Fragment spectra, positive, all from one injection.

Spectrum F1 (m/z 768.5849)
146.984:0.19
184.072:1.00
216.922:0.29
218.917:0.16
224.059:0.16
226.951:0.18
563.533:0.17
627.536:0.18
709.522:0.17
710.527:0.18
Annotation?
Best ion formula, uncertain: C44H83NO7P+. This scan alone may not settle the call. Some main peaks are unassigned, so the spectrum may be mixed. Observed at 10.5 min.

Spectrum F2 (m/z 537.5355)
176.065:0.05
184.896:0.06
281.295:0.10 <C18H37N2+>
281.952:0.05
282.279:1.00 <C18H36NO+>
282.336:0.06
283.283:0.22
283.325:0.05
299.305:0.11 <C18H39N2O+>
537.539:0.05 <C34H69N2O2+ precursor>
What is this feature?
Best ion formula, uncertain: C34H69N2O2+. Observed at 10.5 min.
Chance of each structure for C34H68N2O2 [M+H]+: N-[2-(hexadecanoylamino)ethyl]hexadecanamide, CCCCCCCCCCCCCCCC(=O)NCCNC(=O)CCCCCCCCCCCCCCC (37%); 2-hexyl-N-[2-(2-hexyldecanoylamino)ethyl]decanamide, CCCCCCCCC(CCCCCC)C(=O)NCCNC(=O)C(CCCCCC)CCCCCCCC (3%); something else (60%)

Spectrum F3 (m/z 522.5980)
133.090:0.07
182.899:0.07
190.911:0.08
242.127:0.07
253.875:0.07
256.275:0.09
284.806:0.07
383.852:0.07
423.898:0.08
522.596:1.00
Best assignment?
Best ion formula, uncertain: C36H76N+. This scan alone may not settle the call. Observed at 10.5 min.

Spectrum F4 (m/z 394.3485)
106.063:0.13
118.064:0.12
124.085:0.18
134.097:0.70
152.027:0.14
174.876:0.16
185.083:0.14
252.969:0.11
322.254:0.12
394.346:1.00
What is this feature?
Best ion formula, uncertain: C28H44N+. This spectrum alone may not be enough to confirm it. Observed at 10.5 min.

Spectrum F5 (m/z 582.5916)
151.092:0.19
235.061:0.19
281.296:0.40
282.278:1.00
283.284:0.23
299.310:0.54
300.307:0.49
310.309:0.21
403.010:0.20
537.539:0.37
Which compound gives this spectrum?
Best ion formula, uncertain: C36H76N3O2+. Another ion of the same compound would help confirm this. Some main peaks are unassigned, so the spectrum may be mixed. Observed at 10.6 min.

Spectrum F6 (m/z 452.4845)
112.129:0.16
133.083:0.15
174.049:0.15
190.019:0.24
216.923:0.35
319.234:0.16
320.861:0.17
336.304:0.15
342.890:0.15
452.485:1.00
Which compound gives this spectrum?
Best ion formula, uncertain: C30H62NO+. This scan alone may not settle the call. Some main peaks are unassigned, so the spectrum may be mixed. Observed at 10.6 min.

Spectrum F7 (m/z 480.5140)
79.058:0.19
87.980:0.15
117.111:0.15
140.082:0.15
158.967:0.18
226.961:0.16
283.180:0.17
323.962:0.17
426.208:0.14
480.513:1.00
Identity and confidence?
Best ion formula, uncertain: C32H66NO+. This scan alone may not settle the call. Some main peaks are unassigned, so the spectrum may be mixed. Observed at 10.8 min.

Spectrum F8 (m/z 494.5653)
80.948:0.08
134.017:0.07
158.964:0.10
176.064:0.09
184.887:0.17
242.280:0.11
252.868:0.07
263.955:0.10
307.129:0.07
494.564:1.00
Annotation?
Best ion formula, uncertain: C34H72N+. Observed at 10.9 min.

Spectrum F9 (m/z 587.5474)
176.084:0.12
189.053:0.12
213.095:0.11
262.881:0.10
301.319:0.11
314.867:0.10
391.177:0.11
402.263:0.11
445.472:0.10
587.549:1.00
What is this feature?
Best ion formula, uncertain: C36H72N2NaO2+. Another ion of the same compound would help confirm this. Observed at 10.9 min.

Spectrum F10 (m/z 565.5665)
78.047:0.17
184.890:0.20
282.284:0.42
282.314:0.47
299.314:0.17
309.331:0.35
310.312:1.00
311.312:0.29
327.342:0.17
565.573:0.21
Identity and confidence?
Best ion formula, uncertain: C36H73N2O2+. Some main peaks are unassigned, so the spectrum may be mixed. Observed at 11.0 min.

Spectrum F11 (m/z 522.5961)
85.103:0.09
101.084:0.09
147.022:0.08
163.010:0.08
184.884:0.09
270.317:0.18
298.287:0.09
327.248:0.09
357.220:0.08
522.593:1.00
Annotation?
Best ion formula, uncertain: C36H76N+. Observed at 11.0 min.

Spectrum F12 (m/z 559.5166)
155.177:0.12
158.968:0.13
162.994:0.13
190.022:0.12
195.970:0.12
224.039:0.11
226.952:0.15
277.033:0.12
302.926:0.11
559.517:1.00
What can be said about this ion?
Best ion formula, uncertain: C34H68N2NaO2+. Another ion of the same compound would help confirm this. Observed at 11.0 min.

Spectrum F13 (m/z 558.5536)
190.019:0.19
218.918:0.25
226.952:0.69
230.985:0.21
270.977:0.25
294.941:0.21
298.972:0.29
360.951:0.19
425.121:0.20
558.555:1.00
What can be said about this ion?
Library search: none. No confident formula. Observed at 11.7 min.

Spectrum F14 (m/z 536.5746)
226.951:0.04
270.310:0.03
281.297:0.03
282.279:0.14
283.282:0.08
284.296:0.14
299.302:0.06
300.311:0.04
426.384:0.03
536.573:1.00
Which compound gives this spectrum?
Best ion formula, uncertain: C36H74NO+. Observed at 11.8 min.

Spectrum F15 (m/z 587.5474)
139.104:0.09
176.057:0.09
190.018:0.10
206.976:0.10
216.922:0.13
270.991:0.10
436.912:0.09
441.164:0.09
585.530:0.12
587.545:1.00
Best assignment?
Composition C36H72N2NaO2+; not identified further. Another ion of the same compound would help confirm this. Observed at 11.9 min.

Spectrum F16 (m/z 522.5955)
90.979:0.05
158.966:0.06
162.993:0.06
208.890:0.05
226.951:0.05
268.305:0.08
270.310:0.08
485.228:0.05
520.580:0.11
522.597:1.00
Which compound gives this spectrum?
Best ion formula, uncertain: C36H76N+. Observed at 12.1 min.

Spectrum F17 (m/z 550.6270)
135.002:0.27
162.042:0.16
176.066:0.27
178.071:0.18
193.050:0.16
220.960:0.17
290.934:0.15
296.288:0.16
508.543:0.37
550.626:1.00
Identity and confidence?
Best ion formula, uncertain: C38H80N+. Some main peaks are unassigned, so the spectrum may be mixed. Observed at 12.4 min.

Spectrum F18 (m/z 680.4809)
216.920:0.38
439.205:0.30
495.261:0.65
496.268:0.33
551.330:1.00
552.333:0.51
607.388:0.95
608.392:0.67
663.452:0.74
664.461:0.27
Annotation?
Tentatively Tris(2,4-di-tert-butylphenyl)phosphate, CC(C)(C)c1ccc(OP(=O)(Oc2ccc(C(C)(C)C)cc2C(C)(C)C)Oc2ccc(C(C)(C)C)cc2C(C)(C)C)c(C(C)(C)C)c1 or a related isomer (C42H63O4P, [M+NH4]+). Observed at 12.7 min.

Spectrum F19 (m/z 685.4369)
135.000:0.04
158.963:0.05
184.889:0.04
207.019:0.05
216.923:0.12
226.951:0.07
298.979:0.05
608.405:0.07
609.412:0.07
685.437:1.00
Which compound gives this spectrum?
Best ion formula, uncertain: C42H63NaO4P+. Another ion of the same compound would help confirm this. Observed at 12.7 min.

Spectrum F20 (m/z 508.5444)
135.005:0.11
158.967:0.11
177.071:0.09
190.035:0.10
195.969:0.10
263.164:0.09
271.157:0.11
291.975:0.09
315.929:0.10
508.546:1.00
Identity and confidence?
Best ion formula, uncertain: C34H70NO+. This scan alone may not settle the call. Observed at 12.8 min.

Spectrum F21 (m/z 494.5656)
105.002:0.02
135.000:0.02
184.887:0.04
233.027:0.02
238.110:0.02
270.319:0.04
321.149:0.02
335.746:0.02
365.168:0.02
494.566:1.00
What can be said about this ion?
Best ion formula, uncertain: C34H72N+. Observed at 12.9 min.

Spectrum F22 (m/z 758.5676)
176.065:0.08
184.073:1.00
185.074:0.14
208.896:0.08
216.923:0.20
226.950:0.15
291.347:0.07
420.331:0.07
433.051:0.07
577.520:0.08 <C37H69O4+>
Which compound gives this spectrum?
C42H81NO8P+; most likely C42H80NO8P as [M+H]+. No structure assigned. Likely class: Glycerophospholipids. Observed at 13.2 min.

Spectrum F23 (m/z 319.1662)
196.084:0.11
212.106:0.17 <C12H12N4+•>
213.114:0.69 <C12H13N4+>
236.108:0.18
237.112:0.37 <C14H13N4+ loss of C4H6N2>
249.112:0.13 <C15H13N4+ loss of C3H6N2>
261.116:0.11
278.143:0.12
302.141:0.14 <C18H16N5+ loss of NH3>
319.168:1.00 <C18H19N6+ precursor>
What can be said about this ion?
Best ion formula, uncertain: C18H19N6+. Observed at 13.2 min.
Chance of each structure for C18H18N6 [M+H]+: Bandrowski's base, NC1=CC(=Nc2ccc(N)cc2)C(N)=CC1=Nc1ccc(N)cc1 (45%); something else (55%)

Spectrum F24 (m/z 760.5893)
102.058:0.12
143.993:0.10 <C4H2NO5+>
184.073:1.00
244.134:0.10 <C15H18NO2+>
248.129:0.09 <C14H18NO3+>
264.272:0.09
275.090:0.10
355.077:0.10
467.707:0.09
564.717:0.09
Which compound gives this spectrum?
Tentatively the lipid PC 34:1 (C42H82NO8P, [M+H]+). This scan alone may not settle the call. Observed at 13.4 min.

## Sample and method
MS platform: maXis
Method: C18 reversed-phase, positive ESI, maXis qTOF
Run type: blank
Data set: Cross Sectional CF Sputum Samples
Keywords: cystic fibrosis, sputum
Accession: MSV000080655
